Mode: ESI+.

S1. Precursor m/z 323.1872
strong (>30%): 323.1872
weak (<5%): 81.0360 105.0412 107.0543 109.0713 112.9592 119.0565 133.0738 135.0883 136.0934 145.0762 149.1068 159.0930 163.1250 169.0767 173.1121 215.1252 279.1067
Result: Fragments with one fitting formula: 149.1068 C9H13N2+. tR 6.5 min.

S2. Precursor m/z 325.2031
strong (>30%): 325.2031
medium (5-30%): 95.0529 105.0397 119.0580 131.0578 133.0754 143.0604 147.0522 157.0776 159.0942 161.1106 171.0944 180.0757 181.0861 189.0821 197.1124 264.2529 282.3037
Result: Fragments with one fitting formula: 143.0604 C9H7N2+. tR 6.0 min.

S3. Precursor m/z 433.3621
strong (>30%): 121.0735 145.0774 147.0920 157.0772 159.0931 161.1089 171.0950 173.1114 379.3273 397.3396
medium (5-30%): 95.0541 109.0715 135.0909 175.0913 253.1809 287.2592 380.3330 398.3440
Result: Losses from the precursor: 2 H2O to 397.3396. tR 6.2 min.

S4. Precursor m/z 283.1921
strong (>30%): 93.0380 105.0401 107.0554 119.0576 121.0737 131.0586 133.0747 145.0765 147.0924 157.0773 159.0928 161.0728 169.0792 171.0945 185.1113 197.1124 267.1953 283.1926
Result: Unassigned. tR 6.5 min.

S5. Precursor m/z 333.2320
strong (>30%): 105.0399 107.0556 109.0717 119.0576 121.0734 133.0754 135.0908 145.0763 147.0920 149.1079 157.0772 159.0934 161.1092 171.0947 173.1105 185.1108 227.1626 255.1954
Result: Not annotated. tR 6.1 min.

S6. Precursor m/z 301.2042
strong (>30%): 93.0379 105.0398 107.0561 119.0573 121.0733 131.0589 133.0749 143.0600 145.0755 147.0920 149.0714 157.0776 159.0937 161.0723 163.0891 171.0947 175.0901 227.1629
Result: No confident match or formula. tR 6.3 min.

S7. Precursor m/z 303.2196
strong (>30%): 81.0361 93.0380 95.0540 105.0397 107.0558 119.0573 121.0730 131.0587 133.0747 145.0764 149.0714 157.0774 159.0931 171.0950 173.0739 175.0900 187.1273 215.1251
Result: No annotation. tR 6.4 min.

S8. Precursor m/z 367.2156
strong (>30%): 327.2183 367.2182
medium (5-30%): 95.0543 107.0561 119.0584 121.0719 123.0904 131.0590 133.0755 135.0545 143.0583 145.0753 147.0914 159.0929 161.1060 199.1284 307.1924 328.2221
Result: Fragments with one fitting formula: 133.0755 C8H9N2+. tR 6.2 min.

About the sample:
Source: Sarcophyton glaucum
Mass spectrometer: maXis
Run details: setting: KB Channel; latitude and longitude as deposited: 7.31 N, 134.52 E; material: soft coral crude extract; strain: S. glaucum clade D; method: C18 reverse phase, ESI positive, maXis; extract: dichloromethane-methanol (1:1)
Title: Sarcophyton coral samples from Palau
Tags: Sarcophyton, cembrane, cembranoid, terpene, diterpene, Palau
